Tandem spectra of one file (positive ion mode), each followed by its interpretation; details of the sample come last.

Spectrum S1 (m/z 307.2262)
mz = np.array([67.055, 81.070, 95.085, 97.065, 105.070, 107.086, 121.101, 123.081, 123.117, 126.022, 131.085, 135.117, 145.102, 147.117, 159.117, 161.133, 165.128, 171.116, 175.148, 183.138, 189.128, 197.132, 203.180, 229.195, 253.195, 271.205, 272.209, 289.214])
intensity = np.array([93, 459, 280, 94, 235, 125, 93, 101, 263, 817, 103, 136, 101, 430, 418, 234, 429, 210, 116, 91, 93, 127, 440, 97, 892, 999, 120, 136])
annotation = ["C5H7+", "C6H9+", "C7H11+", "C6H9O+", "C8H9+", "C8H11+", "C9H13+", "C8H11O+", "C9H15+", "", "C10H11+", "C10H15+", "C11H13+", "C11H15+", "C12H15+", "C12H17+", "C11H17O+", "", "C13H19+", "C11H19O2+", "C13H17O+", "", "C15H23+", "C17H25+", "C19H25+", "C19H27O+", "", ""]
Annotation: Ion C19H31O3+, likely [M+H]+ of C19H30O3; structure open. Observed at 3.0 min.
Possible structures for C19H30O3 [M+H]+ (probability): CC12CC(O)C3C(CCC4CC(O)CCC43C)C1CCC2=O (0.08); Androstenetriol, CC12CCC(O)CC1=CCC1C2CCC2(C)C(O)C(O)CC12 (0.08); beta-AET, CC12CCC(O)CC1=CC(O)C1C2CCC2(C)C(O)CCC12 (0.05); other (0.79)

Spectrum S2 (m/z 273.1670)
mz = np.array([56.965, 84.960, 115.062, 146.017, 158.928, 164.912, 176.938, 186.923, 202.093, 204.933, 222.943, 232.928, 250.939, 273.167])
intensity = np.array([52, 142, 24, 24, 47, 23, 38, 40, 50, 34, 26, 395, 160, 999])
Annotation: Likely inorganic or metal-containing ion. Observed at 3.0 min.

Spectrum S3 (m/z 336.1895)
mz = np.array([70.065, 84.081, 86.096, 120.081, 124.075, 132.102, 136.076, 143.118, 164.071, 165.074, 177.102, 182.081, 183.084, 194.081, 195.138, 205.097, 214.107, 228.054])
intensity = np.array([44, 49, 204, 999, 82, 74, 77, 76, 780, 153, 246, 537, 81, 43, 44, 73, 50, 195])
annotation = ["C4H8N+", "C5H10N+", "C5H12N+", "C8H10N+", "C7H10NO+", "C6H14NO2+", "C8H10NO+", "C7H15N2O+", "C9H10NO2+", "", "C10H13N2O+", "C9H12NO3+", "", "C10H12NO3+", "C12H19O2+", "C11H13N2O2+", "C10H16NO4+", ""]
Annotation: [M+H]+ of C17H25N3O4; a weak lead is Gly-Leu-Phe, CC(C)CC(NC(=O)CN)C(=O)NC(Cc1ccccc1)C(=O)O or something close to it. Observed at 3.0 min.
Possible structures for C17H25N3O4 [M+H]+ (probability): Gly-Leu-Phe, CC(C)CC(NC(=O)CN)C(=O)NC(Cc1ccccc1)C(=O)O (0.13); Leu-Gly-Phe, CC(C)CC(N)C(=O)NCC(=O)NC(Cc1ccccc1)C(=O)O (0.04); Gly-Ile-Phe, CCC(C)C(NC(=O)CN)C(=O)NC(Cc1ccccc1)C(=O)O (0.04); other (0.79)

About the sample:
Organism: Mus musculus
Mass spectrometer: Q Exactive
Preparation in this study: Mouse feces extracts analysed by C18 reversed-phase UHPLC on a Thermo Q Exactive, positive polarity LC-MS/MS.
Medium: high-fat diet
Material: feces
Project: SEED - Fpr1
Tags: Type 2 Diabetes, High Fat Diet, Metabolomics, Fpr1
